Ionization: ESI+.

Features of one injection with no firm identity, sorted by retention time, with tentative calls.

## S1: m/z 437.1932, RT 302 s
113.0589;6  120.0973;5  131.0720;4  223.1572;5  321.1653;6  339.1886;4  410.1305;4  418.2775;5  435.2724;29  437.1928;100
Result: Ion formula probably C24H30NaO6+. This scan alone may not settle the call.

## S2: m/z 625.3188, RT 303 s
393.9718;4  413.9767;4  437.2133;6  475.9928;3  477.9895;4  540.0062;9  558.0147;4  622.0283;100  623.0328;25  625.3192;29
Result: Ion formula probably C30H50NaO12+. Another ion of the same compound would help confirm this. Some main peaks are unassigned, so the spectrum may be mixed.

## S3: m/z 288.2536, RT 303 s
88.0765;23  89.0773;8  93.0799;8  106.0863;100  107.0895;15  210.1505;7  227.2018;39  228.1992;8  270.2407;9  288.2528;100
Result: Tentatively Lauryl diethanolamide, CCCCCCCCCCCC(=O)N(CCO)CCO or a related isomer (C16H33NO3, [M+H]+). Class: Fatty Acyls. (p = 0.58).
Candidates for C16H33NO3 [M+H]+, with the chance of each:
- Lauryl diethanolamide, CCCCCCCCCCCC(=O)N(CCO)CCO, p=0.58
- not listed, p=0.42
Fragment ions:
- 88.0765 C4H10NO+
- 106.0863 C4H12NO2+
- 288.2528 C16H34NO3+ (precursor)

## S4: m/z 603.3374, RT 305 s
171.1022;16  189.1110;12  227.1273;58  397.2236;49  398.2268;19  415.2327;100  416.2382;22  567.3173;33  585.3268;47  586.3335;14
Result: Ion formula probably C30H51O12+.
Fragment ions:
- 171.1022 C9H15O3+
- 227.1273 C12H19O4+
- 397.2236 C21H33O7+
- 415.2327 C21H35O8+
- 567.3173 C30H47O10+
- 585.3268 C30H49O11+
- 586.3335 C30H50O11+•

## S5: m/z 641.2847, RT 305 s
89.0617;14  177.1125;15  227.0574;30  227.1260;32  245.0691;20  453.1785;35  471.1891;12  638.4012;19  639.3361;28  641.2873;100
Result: Formula: undetermined. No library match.

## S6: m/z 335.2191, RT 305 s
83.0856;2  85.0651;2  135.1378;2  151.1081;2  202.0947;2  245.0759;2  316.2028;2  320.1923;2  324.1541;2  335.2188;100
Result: Ion formula probably C18H32NaO4+. This scan alone may not settle the call.

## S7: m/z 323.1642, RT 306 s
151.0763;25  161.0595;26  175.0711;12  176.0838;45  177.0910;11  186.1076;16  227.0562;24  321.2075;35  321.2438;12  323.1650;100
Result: Ion formula probably C21H23O3+. This scan alone may not settle the call.

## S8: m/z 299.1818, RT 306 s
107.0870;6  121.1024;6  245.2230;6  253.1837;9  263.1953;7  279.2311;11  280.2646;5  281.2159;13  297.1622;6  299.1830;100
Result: Formula: undetermined. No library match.

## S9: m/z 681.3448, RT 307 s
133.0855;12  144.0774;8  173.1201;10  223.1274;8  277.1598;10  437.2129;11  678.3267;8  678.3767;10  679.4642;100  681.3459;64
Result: Formula: undetermined. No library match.

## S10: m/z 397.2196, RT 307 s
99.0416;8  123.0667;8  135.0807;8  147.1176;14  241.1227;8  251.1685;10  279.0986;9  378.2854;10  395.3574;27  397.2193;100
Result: Small ions: 135.0807 C9H11O+. Formula: undetermined. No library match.

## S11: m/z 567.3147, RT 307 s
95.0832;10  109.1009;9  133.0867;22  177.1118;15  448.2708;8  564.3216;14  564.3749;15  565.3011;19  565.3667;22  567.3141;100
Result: Ion formula probably C28H48NaO10+. This scan alone may not settle the call.

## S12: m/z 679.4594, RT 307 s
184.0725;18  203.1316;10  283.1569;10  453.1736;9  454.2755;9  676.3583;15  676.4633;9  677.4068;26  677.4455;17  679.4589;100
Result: Formula: undetermined. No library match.

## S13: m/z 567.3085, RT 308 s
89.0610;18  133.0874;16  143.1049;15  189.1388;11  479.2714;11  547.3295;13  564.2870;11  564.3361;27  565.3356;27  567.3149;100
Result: Formula: undetermined. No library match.

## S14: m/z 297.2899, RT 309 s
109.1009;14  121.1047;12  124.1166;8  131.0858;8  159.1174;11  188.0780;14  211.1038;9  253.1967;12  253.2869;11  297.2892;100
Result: Ion formula probably C18H37N2O+.

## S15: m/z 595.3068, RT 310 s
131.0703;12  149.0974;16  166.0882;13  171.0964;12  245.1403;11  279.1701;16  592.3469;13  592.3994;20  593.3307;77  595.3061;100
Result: Small ions: 131.0703 C6H11O3+. Formula: undetermined. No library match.

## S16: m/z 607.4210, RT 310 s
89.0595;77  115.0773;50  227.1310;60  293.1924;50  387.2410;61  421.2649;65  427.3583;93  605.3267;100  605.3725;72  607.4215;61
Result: Ion formula probably C35H59O8+. This scan alone may not settle the call. Some main peaks are unassigned, so the spectrum may be mixed.

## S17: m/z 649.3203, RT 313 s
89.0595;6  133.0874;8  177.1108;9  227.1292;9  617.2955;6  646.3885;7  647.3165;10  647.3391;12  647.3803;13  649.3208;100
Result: Mass differences fit CH4O to 617.2955. Small ions: 89.0595 C4H9O2+. Commonly read as 89.0595 (polyethylene glycol unit), though other structures fit. Formula: undetermined. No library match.

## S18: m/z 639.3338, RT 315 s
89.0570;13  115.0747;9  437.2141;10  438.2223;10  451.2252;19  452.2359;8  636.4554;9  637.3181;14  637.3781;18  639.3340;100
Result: Ion formula probably C31H52NaO12+. This scan alone may not settle the call.

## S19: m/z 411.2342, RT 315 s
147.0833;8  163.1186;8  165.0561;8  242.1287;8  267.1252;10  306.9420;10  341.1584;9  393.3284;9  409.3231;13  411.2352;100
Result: Ion formula probably C20H36NaO7+. Another ion of the same compound would help confirm this.

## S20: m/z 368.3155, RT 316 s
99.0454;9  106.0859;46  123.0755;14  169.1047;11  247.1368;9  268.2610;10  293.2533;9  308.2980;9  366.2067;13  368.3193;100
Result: Small ions: 106.0859 C4H12NO2+. Formula: undetermined. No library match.

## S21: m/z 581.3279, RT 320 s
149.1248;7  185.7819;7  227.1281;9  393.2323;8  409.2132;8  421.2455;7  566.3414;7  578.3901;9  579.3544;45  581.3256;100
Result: Formula: undetermined. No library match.

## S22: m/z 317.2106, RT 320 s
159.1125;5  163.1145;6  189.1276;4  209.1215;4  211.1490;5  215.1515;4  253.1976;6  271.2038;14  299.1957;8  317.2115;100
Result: The ion is C20H29O3+.

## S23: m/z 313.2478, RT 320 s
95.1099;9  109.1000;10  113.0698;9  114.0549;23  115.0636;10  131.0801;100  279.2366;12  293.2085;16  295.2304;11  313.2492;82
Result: Ion formula probably C17H33N2O3+. This scan alone may not settle the call.

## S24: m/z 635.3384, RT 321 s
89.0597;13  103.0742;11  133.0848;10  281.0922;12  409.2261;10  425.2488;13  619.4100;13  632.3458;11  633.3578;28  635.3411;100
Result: Small ions: 89.0597 C4H9O2+. Commonly read as 89.0597 (polyethylene glycol unit), though other structures fit. Formula: undetermined. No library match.

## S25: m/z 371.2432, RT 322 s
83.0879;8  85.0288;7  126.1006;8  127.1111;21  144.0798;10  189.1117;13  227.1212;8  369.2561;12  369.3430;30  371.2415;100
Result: Ion formula probably C20H35O6+. This scan alone may not settle the call.

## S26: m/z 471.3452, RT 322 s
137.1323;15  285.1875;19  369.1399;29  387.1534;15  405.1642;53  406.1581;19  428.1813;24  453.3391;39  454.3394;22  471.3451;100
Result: Ion formula probably C30H47O4+. This scan alone may not settle the call. Some main peaks are unassigned, so the spectrum may be mixed.

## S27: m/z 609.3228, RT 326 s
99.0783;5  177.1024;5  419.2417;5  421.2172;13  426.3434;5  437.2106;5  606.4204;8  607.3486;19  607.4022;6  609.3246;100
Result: Ion formula probably C30H50NaO11+. Another ion of the same compound would help confirm this.

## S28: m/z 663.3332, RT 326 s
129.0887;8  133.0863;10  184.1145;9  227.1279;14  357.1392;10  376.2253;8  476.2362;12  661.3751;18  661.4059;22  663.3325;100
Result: Ion formula probably C33H52NaO12+. This scan alone may not settle the call.

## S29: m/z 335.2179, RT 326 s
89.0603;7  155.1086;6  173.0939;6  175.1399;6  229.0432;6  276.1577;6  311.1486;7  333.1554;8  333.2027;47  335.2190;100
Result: Ion formula probably C18H32NaO4+. This scan alone may not settle the call.

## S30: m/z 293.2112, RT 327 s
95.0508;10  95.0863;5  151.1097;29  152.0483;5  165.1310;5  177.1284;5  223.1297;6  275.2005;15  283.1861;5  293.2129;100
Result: Mass differences fit H2O to 275.2005. Formula: undetermined. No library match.
